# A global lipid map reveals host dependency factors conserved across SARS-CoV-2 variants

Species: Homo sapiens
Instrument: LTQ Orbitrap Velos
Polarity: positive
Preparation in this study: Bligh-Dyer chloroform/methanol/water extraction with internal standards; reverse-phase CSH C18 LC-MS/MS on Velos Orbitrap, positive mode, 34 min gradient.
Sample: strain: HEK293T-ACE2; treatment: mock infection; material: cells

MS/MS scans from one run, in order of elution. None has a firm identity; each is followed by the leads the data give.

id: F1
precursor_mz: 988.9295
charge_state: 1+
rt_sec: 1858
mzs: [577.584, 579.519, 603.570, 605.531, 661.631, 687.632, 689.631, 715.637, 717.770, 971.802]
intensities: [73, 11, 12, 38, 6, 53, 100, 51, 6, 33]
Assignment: Composition C63H122NO6+; not identified further.

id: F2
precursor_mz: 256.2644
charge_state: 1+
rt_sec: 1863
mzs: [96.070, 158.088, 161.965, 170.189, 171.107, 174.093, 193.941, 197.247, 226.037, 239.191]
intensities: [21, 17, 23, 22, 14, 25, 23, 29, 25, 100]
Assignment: Tentative composition C16H34NO+. This scan alone may not settle the call. Much of the strong signal is not assigned to this ion.

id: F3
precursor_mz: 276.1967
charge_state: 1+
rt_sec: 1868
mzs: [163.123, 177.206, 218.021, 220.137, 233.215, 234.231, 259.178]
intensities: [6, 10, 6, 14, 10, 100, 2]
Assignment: Composition C17H26NO2+; not identified further. This scan alone may not settle the call. Much of the strong signal is not assigned to this ion.

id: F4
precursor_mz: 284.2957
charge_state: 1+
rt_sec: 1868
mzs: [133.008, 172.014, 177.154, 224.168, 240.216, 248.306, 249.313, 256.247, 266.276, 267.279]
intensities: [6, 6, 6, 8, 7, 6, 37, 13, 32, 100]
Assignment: Tentative composition C18H38NO+. Much of the strong signal is not assigned to this ion.

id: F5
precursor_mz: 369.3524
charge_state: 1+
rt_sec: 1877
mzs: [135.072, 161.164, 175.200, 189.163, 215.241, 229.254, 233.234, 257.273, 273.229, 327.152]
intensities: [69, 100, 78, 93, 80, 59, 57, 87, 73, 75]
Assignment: Composition C27H45+; not identified further. This scan alone may not settle the call. Much of the strong signal is not assigned to this ion.

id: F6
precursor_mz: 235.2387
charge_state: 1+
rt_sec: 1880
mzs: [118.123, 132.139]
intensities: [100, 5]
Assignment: Tentative composition C12H31N2O2+. Confidence 0.70.
Peaks: 118.123 C6H16NO+ | 132.139 C7H18NO+

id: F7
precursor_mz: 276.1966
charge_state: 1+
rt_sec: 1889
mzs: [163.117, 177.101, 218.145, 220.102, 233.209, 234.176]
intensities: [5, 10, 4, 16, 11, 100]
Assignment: Composition C17H26NO2+; not identified further. This scan alone may not settle the call. Much of the strong signal is not assigned to this ion.

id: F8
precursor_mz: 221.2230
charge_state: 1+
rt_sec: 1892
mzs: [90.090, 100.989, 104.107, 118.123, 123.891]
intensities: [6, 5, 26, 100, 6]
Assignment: Fragments with one fitting formula: 118.123 C6H16NO+, 104.107 C5H14NO+. Often a marker: 104.107 (choline); isomers are possible.

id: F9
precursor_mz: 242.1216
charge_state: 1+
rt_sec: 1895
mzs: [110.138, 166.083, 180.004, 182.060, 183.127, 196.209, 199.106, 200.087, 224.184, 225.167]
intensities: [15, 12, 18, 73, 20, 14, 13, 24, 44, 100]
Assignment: Tentative composition C12H20NO2S+. This scan alone may not settle the call. Much of the strong signal is not assigned to this ion.

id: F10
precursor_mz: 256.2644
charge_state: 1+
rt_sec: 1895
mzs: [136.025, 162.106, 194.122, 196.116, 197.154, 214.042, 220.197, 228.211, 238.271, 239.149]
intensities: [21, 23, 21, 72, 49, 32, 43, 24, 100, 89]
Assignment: Tentative composition C16H34NO+. This scan alone may not settle the call. Much of the strong signal is not assigned to this ion.

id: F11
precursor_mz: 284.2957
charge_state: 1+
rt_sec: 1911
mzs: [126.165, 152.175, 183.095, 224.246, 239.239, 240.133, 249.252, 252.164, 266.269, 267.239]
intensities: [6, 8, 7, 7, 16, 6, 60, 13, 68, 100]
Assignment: Tentative composition C18H38NO+. Much of the strong signal is not assigned to this ion.

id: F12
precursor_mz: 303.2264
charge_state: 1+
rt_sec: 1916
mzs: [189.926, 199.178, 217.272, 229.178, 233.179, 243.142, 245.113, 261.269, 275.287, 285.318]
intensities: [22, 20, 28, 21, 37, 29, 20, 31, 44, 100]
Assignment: Tentative composition C13H32N2NaO4+. This ion alone may not settle the call. Much of the strong signal is not assigned to this ion.

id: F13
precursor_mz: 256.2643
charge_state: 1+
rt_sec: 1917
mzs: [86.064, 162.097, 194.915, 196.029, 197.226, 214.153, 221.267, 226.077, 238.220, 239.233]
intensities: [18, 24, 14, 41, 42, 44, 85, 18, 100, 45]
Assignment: Tentative composition C16H34NO+. This scan alone may not settle the call. Much of the strong signal is not assigned to this ion.

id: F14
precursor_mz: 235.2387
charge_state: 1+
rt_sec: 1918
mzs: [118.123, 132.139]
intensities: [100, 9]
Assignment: Tentative composition C12H31N2O2+. Confidence 0.86.
Peaks: 118.123 C6H16NO+ | 132.139 C7H18NO+

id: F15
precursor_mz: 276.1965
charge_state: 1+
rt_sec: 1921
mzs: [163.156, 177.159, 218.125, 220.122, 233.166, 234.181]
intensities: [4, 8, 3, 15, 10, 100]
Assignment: Composition C17H26NO2+; not identified further. This scan alone may not settle the call. Much of the strong signal is not assigned to this ion.
